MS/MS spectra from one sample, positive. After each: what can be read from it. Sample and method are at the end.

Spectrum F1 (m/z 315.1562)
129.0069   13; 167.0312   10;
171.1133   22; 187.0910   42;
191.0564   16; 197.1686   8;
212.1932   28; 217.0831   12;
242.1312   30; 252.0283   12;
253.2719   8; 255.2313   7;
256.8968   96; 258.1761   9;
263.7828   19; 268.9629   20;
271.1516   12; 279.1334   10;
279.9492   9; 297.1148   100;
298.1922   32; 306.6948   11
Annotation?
By mass alone: 171.1133 C8H15N2O2+. No confident formula. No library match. Eluted at 0.4 min.

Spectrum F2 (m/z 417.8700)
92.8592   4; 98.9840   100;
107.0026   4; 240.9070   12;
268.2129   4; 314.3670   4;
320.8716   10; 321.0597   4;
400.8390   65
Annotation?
Reads as inorganic or metal-containing ion. Estimated probability 0.80. Eluted at 1.0 min.

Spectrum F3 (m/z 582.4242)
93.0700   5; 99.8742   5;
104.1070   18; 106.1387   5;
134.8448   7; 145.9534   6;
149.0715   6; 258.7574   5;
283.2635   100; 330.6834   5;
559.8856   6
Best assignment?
By mass alone: 104.1070 C5H14NO+, 93.0700 C7H9+. Possible markers: 104.1070 (choline). No confident formula. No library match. Eluted at 9.1 min.

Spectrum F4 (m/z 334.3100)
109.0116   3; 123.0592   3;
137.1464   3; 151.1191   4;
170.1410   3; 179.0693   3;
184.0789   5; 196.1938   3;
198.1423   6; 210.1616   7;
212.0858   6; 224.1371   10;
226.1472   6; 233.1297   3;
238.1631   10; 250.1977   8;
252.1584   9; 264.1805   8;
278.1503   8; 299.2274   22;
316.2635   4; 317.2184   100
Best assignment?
Tentative composition C22H40NO+. A better scan would help confirm this. Some main peaks are unassigned, so the spectrum may be mixed. Eluted at 10.7 min.

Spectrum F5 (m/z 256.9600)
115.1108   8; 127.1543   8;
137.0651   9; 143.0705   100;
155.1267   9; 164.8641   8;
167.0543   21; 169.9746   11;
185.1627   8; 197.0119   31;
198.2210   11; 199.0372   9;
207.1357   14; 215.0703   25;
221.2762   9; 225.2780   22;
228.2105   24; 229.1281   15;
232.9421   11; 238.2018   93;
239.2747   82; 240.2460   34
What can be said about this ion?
Reads as inorganic or metal-containing ion. A better scan would help confirm this. Estimated probability 0.78. Eluted at 10.7 min.

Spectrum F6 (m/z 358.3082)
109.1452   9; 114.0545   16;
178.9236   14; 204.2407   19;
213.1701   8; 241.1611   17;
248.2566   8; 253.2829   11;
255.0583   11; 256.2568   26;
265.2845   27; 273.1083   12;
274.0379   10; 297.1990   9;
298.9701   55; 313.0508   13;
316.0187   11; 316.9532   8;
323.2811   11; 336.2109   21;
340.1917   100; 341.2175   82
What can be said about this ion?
Composition C22H41NNaO+; not identified further. Another ion of the same compound would help confirm this. Eluted at 12.0 min.

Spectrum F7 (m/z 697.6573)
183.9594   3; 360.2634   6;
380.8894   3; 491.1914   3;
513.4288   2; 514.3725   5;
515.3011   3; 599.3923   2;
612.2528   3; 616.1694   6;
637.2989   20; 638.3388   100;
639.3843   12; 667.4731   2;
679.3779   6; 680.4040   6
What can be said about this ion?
Composition C44H86N2NaO2+; not identified further. Another ion of the same compound would help confirm this. Some main peaks are unassigned, so the spectrum may be mixed. Eluted at 13.9 min.

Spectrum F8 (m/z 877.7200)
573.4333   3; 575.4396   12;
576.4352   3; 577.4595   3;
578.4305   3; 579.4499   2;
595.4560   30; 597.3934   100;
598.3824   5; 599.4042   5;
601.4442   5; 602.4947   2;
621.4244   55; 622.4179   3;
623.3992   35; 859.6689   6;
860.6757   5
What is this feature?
Tentative composition C55H96NaO6+. The selected precursor is its M+2 isotope peak. Eluted at 27.1 min.

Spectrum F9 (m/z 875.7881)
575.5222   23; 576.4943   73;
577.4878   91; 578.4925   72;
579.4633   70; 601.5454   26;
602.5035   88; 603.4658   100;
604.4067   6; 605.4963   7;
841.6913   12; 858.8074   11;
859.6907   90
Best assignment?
Tentative composition C55H104NO6+. The selected precursor is its M+1 isotope peak. Eluted at 27.6 min.

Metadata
Organism: Homo sapiens
Acquired on: LTQ Velos ETD
This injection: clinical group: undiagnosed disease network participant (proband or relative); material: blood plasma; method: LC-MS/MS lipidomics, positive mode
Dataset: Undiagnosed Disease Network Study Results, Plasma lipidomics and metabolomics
